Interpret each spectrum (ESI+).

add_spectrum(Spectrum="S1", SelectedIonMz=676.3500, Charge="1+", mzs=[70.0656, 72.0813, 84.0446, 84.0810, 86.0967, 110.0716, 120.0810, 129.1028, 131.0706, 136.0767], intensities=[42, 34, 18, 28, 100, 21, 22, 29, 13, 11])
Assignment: Small ions: 131.0706 C6H11O3+, 129.1028 C6H13N2O+, 120.0810 C8H10N+, 110.0716 C5H8N3+, 86.0967 C5H12N+, 84.0810 C5H10N+, 84.0446 C4H6NO+, 72.0813 C4H10N+, 70.0656 C4H8N+. Formula: undetermined. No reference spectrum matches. Eluted at 275 s.

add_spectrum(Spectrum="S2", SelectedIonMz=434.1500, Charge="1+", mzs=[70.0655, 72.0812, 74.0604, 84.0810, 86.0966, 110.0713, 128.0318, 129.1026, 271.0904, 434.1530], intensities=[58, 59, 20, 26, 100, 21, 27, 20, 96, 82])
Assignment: Small ions: 129.1026 C6H13N2O+, 110.0713 C5H8N3+, 86.0966 C5H12N+, 84.0810 C5H10N+, 74.0604 C3H8NO+, 72.0812 C4H10N+, 70.0655 C4H8N+. Tentative formulas, best first: C19H24N5O5S+ (91% of fragment height). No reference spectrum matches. Eluted at 63 s.

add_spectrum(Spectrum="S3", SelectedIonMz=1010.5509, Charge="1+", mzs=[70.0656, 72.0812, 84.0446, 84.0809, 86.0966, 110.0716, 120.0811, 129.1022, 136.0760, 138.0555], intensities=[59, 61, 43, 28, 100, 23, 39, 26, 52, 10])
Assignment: Small ions: 138.0555 C7H8NO2+, 136.0760 C8H10NO+, 120.0811 C8H10N+, 110.0716 C5H8N3+, 86.0966 C5H12N+, 84.0809 C5H10N+, 84.0446 C4H6NO+, 72.0812 C4H10N+, 70.0656 C4H8N+. Formula: undetermined. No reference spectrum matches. Eluted at 316 s.

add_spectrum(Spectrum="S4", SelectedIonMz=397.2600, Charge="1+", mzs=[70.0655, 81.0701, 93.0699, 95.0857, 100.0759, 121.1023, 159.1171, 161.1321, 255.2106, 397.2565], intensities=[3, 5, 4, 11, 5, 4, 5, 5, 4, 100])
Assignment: Tentative formulas, best first: C23H33N4O2+ (83% of fragment height). Top candidate: [M+H]+ of C23H32N4O2. If C23H33N4O2+: assigned ions: 255.2106 C19H27+, 161.1321 C12H17+, 159.1171 C12H15+, 121.1023 C9H13+, 100.0759 C5H10NO+, 95.0857 C7H11+, 93.0699 C7H9+, 81.0701 C6H9+, 70.0655 C4H8N+. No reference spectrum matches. Eluted at 311 s.

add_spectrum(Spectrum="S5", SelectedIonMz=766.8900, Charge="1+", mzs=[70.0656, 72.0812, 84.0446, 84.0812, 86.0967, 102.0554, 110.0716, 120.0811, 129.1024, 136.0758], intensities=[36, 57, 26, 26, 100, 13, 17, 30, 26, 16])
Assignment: Small ions: 136.0758 C8H10NO+, 129.1024 C6H13N2O+, 120.0811 C8H10N+, 110.0716 C5H8N3+, 102.0554 C4H8NO2+, 86.0967 C5H12N+, 84.0812 C5H10N+, 84.0446 C4H6NO+, 72.0812 C4H10N+, 70.0656 C4H8N+. Formula: undetermined. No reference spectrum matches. Eluted at 282 s.

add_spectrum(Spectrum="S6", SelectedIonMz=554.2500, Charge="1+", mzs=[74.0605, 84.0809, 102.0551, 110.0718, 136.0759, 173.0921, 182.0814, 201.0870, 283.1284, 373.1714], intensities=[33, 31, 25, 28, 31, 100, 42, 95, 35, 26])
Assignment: Small ions: 173.0921 C7H13N2O3+, 136.0759 C8H10NO+, 102.0551 C4H8NO2+, 84.0809 C5H10N+, 74.0605 C3H8NO+. Tentative formulas, best first: C29H36N3O8+ (100% of fragment height). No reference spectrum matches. Eluted at 39 s.

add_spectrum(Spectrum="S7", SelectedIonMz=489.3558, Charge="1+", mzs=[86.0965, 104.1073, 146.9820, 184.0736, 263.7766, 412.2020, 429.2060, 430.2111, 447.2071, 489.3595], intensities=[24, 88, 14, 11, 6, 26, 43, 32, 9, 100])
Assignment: Small ions: 104.1073 C5H14NO+, 86.0965 C5H12N+. Formula: undetermined. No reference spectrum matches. Eluted at 319 s.

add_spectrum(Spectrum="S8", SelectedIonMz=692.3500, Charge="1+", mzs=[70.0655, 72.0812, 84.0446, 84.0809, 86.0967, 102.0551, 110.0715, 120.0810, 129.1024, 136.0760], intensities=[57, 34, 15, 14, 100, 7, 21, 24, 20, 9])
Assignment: Small ions: 136.0760 C8H10NO+, 129.1024 C6H13N2O+, 120.0810 C8H10N+, 110.0715 C5H8N3+, 102.0551 C4H8NO2+, 86.0967 C5H12N+, 84.0809 C5H10N+, 84.0446 C4H6NO+, 72.0812 C4H10N+, 70.0655 C4H8N+. Tentative formulas, best first: C36H51N3NaO9+ (94% of fragment height). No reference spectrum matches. Eluted at 225 s.

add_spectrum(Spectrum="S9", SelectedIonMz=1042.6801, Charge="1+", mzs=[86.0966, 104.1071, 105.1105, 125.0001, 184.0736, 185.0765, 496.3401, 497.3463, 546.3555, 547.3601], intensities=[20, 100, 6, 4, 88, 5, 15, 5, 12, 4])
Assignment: Small ions: 104.1071 C5H14NO+, 86.0966 C5H12N+. Formula: undetermined. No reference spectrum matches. Eluted at 373 s.

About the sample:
Organism: Mus musculus
Instrument: Q Exactive
Preparation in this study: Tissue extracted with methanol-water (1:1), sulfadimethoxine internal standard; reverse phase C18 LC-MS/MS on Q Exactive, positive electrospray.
Extract: methanol-water (1:1)
Method: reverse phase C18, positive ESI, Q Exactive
Data set: ABX 3D Mouse Plates 1-16
